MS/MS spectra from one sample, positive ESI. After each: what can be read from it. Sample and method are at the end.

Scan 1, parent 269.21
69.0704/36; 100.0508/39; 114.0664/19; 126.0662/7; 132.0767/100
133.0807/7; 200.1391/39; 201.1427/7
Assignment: Low-mass fragments fit 126.0662 C5H8N3O+, 114.0664 C4H8N3O+, 100.0508 C3H6N3O+, 69.0704 C5H9+. No formula scored well. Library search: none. Retention time: 2.8 min.

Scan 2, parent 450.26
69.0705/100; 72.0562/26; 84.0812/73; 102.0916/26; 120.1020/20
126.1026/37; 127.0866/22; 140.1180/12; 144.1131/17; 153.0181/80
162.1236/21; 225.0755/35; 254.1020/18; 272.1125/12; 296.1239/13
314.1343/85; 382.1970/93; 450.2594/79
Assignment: Low-mass fragments fit 162.1236 C6H16N3O2+, 144.1131 C6H14N3O+, 140.1180 C7H14N3+, 127.0866 C6H11N2O+, 126.1026 C6H12N3+, 120.1020 C5H14NO2+, 102.0916 C5H12NO+, 84.0812 C5H10N+, 69.0705 C5H9+. Possible markers: 84.0812 (lysine or pipecolate immonium). No formula scored well. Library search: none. Retention time: 2.8 min.

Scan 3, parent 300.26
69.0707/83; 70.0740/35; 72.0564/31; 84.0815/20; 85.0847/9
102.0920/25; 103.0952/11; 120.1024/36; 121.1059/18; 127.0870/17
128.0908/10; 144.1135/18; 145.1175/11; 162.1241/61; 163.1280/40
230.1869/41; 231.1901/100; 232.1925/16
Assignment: Low-mass fragments fit 84.0815 C5H10N+. Possible markers: 84.0815 (lysine or pipecolate immonium). No formula scored well. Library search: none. Retention time: 2.9 min.

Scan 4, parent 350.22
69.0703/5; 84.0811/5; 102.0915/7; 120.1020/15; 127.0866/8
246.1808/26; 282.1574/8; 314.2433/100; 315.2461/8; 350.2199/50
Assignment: Low-mass fragments fit 127.0866 C6H11N2O+, 120.1020 C5H14NO2+, 102.0915 C5H12NO+, 69.0703 C5H9+. No formula scored well. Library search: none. Retention time: 2.8 min.

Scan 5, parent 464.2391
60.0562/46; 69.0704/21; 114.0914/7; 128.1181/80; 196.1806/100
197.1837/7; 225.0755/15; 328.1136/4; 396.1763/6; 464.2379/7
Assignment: Low-mass fragments fit 128.1181 C6H14N3+, 114.0914 C6H12NO+, 69.0704 C5H9+. No formula scored well. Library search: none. Retention time: 2.8 min.

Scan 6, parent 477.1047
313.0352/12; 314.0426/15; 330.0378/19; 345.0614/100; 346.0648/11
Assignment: No formula scored well. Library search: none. Retention time: 2.9 min.

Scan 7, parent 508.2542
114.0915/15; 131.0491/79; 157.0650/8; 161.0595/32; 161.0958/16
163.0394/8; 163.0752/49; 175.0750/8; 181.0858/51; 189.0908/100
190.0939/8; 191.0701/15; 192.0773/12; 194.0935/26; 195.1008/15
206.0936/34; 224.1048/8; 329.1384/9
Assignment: Low-mass fragments fit 114.0915 C6H12NO+. No formula scored well. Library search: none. Retention time: 3.0 min.

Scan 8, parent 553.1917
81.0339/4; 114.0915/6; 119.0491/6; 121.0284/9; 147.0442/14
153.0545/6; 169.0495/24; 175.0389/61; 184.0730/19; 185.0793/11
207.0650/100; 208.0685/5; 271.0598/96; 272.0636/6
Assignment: Low-mass fragments fit 153.0545 C8H9O3+, 114.0915 C6H12NO+. No formula scored well. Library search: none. Retention time: 2.9 min.

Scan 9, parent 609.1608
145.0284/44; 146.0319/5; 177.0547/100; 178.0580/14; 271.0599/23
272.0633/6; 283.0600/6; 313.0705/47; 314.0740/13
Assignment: No formula scored well. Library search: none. Retention time: 3.0 min.

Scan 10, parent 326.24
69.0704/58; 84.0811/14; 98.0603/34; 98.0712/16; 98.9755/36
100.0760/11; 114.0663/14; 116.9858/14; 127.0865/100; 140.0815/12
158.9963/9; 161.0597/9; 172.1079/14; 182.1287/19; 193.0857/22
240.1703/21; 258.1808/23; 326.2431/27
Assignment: Low-mass fragments fit 114.0663 C4H8N3O+, 100.0760 C5H10NO+, 98.0712 C4H8N3+, 98.0603 C5H8NO+, 84.0811 C5H10N+, 69.0704 C5H9+. No formula scored well. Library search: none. Retention time: 2.9 min.

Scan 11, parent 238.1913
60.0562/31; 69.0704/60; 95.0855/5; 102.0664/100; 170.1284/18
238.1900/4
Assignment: Low-mass fragments fit 102.0664 C3H8N3O+, 69.0704 C5H9+. No formula scored well. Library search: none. Retention time: 2.8 min.

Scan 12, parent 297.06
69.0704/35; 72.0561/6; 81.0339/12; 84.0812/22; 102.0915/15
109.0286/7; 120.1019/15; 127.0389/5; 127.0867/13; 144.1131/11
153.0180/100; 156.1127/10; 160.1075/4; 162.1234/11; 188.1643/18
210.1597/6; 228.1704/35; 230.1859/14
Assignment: Low-mass fragments fit 144.1131 C6H14N3O+, 120.1019 C5H14NO2+, 109.0286 C6H5O2+, 84.0812 C5H10N+, 81.0339 C5H5O+, 72.0561 C2H6N3+, 69.0704 C5H9+. Possible markers: 84.0812 (lysine or pipecolate immonium). No formula scored well. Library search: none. Retention time: 2.8 min.

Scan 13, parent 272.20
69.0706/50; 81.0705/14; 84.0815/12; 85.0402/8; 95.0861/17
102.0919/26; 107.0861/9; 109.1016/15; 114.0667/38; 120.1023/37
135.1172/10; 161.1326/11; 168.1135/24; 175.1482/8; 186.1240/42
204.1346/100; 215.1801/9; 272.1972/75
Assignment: Low-mass fragments fit 161.1326 C12H17+, 135.1172 C10H15+, 109.1016 C8H13+, 107.0861 C8H11+, 102.0919 C5H12NO+, 95.0861 C7H11+, 84.0815 C5H10N+, 81.0705 C6H9+, 69.0706 C5H9+. No formula scored well. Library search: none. Retention time: 2.9 min.

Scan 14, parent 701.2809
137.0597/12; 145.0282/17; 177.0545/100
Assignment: No formula scored well. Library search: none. Retention time: 2.8 min.

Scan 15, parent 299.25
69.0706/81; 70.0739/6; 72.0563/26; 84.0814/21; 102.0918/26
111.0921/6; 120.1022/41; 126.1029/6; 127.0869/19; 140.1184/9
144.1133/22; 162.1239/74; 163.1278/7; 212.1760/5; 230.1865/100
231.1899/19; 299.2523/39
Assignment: Low-mass fragments fit 111.0921 C6H11N2+, 84.0814 C5H10N+, 69.0706 C5H9+. Possible markers: 84.0814 (lysine or pipecolate immonium). No formula scored well. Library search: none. Retention time: 2.9 min.

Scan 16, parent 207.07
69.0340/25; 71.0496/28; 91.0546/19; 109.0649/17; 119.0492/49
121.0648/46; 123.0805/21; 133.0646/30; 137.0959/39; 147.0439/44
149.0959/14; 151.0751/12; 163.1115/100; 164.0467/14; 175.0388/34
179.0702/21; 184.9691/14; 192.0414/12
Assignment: Low-mass fragments fit 91.0546 C7H7+, 71.0496 C4H7O+, 69.0340 C4H5O+. Possible markers: 91.0546 (benzyl or tropylium). No formula scored well. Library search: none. Retention time: 3.0 min.

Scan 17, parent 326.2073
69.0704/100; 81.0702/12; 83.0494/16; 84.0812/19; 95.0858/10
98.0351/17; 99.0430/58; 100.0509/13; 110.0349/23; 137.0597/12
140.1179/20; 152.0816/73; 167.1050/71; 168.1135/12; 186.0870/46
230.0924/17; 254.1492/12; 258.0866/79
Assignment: Low-mass fragments fit 168.1135 C8H14N3O+, 152.0816 C7H10N3O+, 140.1179 C7H14N3+, 110.0349 C4H4N3O+, 100.0509 C3H6N3O+, 98.0351 C3H4N3O+, 95.0858 C7H11+, 84.0812 C5H10N+, 83.0494 C5H7O+, 81.0702 C6H9+, 69.0704 C5H9+. Possible markers: 84.0812 (lysine or pipecolate immonium). No formula scored well. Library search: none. Retention time: 2.8 min.

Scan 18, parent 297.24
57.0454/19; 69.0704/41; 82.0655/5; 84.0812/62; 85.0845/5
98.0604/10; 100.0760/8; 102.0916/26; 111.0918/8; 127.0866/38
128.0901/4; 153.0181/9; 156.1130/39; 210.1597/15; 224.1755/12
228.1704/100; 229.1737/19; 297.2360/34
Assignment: Low-mass fragments fit 156.1130 C7H14N3O+, 84.0812 C5H10N+, 69.0704 C5H9+, 57.0454 C2H5N2+. Possible markers: 84.0812 (lysine or pipecolate immonium). No formula scored well. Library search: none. Retention time: 2.8 min.

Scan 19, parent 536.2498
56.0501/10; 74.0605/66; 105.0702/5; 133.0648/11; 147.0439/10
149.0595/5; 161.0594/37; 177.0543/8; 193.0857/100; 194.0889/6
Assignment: Low-mass fragments fit 105.0702 C8H9+, 74.0605 C3H8NO+, 56.0501 C3H6N+. No formula scored well. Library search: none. Retention time: 2.7 min.

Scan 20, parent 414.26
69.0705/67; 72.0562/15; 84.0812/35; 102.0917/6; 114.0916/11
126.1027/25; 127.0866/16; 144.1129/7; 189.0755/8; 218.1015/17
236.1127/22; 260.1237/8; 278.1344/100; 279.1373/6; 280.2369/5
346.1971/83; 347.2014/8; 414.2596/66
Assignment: Low-mass fragments fit 144.1129 C6H14N3O+, 127.0866 C6H11N2O+, 126.1027 C6H12N3+, 114.0916 C6H12NO+, 102.0917 C5H12NO+, 84.0812 C5H10N+, 69.0705 C5H9+. Possible markers: 84.0812 (lysine or pipecolate immonium). No formula scored well. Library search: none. Retention time: 2.7 min.

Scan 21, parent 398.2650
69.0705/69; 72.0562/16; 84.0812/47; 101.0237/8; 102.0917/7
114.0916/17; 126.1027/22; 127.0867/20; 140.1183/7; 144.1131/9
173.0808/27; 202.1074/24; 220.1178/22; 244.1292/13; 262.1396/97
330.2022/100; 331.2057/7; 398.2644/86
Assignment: Low-mass fragments fit 144.1131 C6H14N3O+, 140.1183 C7H14N3+, 127.0867 C6H11N2O+, 126.1027 C6H12N3+, 114.0916 C6H12NO+, 102.0917 C5H12NO+, 101.0237 C4H5O3+, 84.0812 C5H10N+, 69.0705 C5H9+. Possible markers: 84.0812 (lysine or pipecolate immonium). No formula scored well. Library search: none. Retention time: 3.0 min.

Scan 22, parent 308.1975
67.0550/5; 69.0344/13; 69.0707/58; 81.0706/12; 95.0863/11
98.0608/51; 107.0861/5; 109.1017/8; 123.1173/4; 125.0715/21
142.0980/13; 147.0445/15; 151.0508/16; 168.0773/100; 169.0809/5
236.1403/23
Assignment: Low-mass fragments fit 168.0773 C7H10N3O2+, 142.0980 C6H12N3O+, 125.0715 C6H9N2O+, 109.1017 C8H13+, 98.0608 C5H8NO+, 95.0863 C7H11+, 81.0706 C6H9+. No formula scored well. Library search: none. Retention time: 2.9 min.

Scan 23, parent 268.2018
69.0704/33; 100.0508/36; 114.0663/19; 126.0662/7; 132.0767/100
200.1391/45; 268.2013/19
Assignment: Low-mass fragments fit 126.0662 C5H8N3O+, 114.0663 C4H8N3O+, 100.0508 C3H6N3O+, 69.0704 C5H9+. No formula scored well. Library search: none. Retention time: 2.7 min.

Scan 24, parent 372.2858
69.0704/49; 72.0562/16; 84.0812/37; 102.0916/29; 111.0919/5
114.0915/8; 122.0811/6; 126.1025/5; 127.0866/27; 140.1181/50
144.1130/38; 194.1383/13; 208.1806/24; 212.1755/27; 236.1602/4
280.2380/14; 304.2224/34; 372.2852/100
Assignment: Low-mass fragments fit 144.1130 C6H14N3O+, 140.1181 C7H14N3+, 127.0866 C6H11N2O+, 126.1025 C6H12N3+, 122.0811 C4H12NO3+, 114.0915 C6H12NO+, 111.0919 C6H11N2+, 102.0916 C5H12NO+, 84.0812 C5H10N+, 72.0562 C2H6N3+, 69.0704 C5H9+. Possible markers: 84.0812 (lysine or pipecolate immonium). No formula scored well. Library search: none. Retention time: 2.9 min.

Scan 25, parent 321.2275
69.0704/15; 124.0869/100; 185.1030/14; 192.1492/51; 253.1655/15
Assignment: Low-mass fragments fit 124.0869 C6H10N3+, 69.0704 C5H9+. No formula scored well. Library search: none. Retention time: 3.0 min.

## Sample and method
Species: Euphorbiaceae
Mass spectrometer: Q-Exactive Plus
Preparation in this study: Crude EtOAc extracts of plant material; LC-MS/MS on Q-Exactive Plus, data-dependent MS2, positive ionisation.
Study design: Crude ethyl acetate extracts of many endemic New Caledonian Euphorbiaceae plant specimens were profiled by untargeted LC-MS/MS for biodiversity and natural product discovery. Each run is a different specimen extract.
Setting: New Caledonia
Material: plant crude extract
Extract: ethyl acetate
Method: Q-Exactive Plus, ddMS2, positive mode
Title: New Caledonian Euphorbiaceae part2
